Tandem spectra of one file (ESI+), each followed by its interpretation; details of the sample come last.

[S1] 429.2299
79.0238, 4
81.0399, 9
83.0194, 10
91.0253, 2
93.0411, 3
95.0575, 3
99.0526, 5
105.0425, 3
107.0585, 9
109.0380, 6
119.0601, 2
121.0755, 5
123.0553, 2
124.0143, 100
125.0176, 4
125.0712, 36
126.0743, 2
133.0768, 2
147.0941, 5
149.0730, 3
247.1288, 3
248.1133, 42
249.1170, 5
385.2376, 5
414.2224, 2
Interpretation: By mass alone: 125.0712 C6H9N2O+, 121.0755 C7H9N2+. Elutes at 3.4 min.

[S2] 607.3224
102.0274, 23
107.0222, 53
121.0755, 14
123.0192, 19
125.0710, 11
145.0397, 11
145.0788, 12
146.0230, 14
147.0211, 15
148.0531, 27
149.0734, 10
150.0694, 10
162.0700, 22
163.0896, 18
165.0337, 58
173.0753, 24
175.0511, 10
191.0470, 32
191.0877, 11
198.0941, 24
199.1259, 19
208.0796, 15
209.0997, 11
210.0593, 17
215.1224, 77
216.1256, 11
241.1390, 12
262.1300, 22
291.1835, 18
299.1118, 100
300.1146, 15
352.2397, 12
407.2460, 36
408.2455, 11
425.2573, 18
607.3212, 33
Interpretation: By mass alone: 125.0710 C6H9N2O+, 123.0192 C5H3N2O2+, 121.0755 C7H9N2+. Elutes at 3.5 min.

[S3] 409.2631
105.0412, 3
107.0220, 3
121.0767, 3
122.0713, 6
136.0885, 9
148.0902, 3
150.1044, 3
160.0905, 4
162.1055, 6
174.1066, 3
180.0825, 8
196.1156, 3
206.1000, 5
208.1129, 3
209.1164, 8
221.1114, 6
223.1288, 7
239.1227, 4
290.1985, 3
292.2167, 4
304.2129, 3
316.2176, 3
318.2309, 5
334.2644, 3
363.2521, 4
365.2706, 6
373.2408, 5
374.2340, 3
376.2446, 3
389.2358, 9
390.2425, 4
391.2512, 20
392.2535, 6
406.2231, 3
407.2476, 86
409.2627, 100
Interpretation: Losses from the precursor: H2O to 391.2512. By mass alone: 122.0713 C6H8N3+. Elutes at 3.6 min.

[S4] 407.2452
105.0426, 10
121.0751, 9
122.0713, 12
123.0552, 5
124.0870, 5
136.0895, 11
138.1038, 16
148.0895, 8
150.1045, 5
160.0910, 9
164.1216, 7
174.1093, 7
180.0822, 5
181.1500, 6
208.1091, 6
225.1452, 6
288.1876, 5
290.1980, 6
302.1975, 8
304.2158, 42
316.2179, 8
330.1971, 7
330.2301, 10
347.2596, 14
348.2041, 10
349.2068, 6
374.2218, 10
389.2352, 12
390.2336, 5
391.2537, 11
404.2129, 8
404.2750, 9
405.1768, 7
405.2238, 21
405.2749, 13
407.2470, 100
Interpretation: Losses from the precursor: H2O to 389.2352. Elutes at 3.6 min.

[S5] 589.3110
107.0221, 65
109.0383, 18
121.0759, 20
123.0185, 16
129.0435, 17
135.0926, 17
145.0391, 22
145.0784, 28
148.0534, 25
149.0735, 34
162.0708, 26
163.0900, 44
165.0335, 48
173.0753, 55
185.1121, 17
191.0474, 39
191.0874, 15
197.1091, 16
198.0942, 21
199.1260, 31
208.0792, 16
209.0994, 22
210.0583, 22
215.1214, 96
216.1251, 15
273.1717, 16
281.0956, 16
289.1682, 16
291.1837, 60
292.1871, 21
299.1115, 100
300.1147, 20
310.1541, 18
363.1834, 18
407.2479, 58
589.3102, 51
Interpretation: By mass alone: 123.0185 C5H3N2O2+, 121.0759 C7H9N2+. Elutes at 3.6 min.

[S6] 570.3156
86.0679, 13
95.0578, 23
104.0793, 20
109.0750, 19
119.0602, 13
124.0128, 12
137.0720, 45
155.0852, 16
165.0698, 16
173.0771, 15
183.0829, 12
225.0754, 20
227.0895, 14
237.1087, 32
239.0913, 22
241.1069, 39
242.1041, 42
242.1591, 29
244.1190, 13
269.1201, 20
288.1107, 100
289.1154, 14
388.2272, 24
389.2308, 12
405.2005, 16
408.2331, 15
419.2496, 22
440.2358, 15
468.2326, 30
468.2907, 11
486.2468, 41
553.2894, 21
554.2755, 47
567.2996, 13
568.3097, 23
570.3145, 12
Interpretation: Losses from the precursor: NH3 to 553.2894. By mass alone: 155.0852 C12H11+, 119.0602 C7H7N2+. Elutes at 3.6 min.

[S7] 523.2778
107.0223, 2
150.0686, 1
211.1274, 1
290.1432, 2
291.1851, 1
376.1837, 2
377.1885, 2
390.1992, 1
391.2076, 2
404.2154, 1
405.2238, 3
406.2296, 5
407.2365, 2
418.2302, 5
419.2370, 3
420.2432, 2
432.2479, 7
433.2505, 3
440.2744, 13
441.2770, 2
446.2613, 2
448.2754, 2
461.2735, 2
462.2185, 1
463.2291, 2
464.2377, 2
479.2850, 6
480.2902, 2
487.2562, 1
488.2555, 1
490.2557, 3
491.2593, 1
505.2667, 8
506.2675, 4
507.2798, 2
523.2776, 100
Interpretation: Losses from the precursor: H2O to 505.2667, CO2 to 479.2850. Elutes at 3.6 min.

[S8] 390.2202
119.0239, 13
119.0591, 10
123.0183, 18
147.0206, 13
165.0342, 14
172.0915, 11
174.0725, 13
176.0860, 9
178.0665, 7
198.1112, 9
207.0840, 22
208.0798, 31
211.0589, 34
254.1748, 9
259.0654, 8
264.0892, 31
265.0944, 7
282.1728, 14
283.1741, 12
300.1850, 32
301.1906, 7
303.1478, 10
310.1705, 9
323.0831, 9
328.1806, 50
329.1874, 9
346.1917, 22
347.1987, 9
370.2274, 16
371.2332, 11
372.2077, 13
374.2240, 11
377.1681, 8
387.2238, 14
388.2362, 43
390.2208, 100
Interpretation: Losses from the precursor: H2O to 372.2077. By mass alone: 123.0183 C5H3N2O2+. Elutes at 3.6 min.

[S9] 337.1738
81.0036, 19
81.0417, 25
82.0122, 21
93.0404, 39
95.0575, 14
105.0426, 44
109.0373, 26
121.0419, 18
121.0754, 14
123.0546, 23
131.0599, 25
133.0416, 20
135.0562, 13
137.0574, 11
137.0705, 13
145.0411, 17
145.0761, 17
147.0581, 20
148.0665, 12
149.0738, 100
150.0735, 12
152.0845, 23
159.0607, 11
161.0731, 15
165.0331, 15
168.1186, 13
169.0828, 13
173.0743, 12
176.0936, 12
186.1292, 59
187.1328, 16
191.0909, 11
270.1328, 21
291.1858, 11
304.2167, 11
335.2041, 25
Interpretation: By mass alone: 145.0761 C9H9N2+, 131.0599 C8H7N2+, 121.0754 C7H9N2+. Elutes at 3.8 min.

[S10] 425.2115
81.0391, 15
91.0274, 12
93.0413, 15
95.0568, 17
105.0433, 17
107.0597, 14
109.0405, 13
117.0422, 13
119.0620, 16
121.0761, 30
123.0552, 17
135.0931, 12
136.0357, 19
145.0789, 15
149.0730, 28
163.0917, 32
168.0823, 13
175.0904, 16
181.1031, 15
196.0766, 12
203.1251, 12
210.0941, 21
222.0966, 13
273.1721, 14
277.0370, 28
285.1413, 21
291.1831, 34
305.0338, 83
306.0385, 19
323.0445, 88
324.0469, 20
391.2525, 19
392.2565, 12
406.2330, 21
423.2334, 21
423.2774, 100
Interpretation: By mass alone: 121.0761 C7H9N2+, 107.0597 C6H7N2+. Elutes at 3.8 min.

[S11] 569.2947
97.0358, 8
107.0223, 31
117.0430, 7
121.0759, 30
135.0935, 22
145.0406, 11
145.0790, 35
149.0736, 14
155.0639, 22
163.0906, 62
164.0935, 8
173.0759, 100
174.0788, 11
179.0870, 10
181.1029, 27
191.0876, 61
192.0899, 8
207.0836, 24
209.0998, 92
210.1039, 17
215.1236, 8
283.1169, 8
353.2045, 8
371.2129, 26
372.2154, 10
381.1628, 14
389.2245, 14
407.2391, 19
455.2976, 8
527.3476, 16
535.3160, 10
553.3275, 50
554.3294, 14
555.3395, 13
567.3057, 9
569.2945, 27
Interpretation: Losses from the precursor: C6H10O5 to 407.2391. By mass alone: 121.0759 C7H9N2+. Elutes at 3.9 min.

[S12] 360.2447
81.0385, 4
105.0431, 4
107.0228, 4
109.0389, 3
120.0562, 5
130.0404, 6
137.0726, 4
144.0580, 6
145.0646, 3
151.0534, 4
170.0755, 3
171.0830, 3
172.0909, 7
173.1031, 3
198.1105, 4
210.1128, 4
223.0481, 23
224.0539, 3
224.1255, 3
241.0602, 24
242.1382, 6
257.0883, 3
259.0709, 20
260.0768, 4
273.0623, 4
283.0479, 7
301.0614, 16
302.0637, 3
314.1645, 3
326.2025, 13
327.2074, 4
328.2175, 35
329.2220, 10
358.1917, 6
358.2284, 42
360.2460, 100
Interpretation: Losses from the precursor: CH4O to 328.2175. By mass alone: 109.0389 C5H5N2O+. Elutes at 3.9 min.

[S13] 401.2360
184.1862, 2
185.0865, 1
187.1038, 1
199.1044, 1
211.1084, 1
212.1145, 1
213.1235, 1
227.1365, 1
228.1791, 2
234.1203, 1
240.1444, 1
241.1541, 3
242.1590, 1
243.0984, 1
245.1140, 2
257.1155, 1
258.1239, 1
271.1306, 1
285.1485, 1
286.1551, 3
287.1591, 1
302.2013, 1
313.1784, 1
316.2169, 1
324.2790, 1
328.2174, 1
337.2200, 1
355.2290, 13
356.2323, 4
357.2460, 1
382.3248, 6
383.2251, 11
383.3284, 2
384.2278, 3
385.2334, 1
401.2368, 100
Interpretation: Losses from the precursor: H2O to 383.2251, CH2O2 to 355.2290. Elutes at 4.0 min.

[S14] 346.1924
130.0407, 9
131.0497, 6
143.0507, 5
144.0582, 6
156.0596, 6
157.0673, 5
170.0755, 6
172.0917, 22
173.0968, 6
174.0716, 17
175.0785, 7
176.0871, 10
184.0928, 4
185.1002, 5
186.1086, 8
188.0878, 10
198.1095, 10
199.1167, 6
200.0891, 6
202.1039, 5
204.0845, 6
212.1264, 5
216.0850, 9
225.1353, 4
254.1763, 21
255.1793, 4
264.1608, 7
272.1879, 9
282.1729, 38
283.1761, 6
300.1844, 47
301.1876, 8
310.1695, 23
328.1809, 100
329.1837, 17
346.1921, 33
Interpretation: Losses from the precursor: H2O to 328.1809, 2 H2O to 310.1695. Elutes at 4.0 min.

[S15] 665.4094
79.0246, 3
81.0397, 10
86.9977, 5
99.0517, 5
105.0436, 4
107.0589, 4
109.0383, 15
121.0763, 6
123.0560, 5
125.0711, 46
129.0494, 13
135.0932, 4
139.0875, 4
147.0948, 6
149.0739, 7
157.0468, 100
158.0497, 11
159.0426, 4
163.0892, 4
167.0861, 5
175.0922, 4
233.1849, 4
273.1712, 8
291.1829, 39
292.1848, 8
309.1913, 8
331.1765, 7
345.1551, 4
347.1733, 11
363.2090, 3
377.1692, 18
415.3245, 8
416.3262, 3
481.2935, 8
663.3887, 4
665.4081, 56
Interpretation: By mass alone: 125.0711 C6H9N2O+, 121.0763 C7H9N2+. Elutes at 4.1 min.

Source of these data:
Source: Craterellus tubaeformis
MS platform: impact HD
Setting: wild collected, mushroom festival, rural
Material: mushroom fruiting body tissue
Extract: methanol
Dataset: Mount Pisgah Mushrooms 2019 Samples
Keywords: Mushrooms, Mount Pisgah
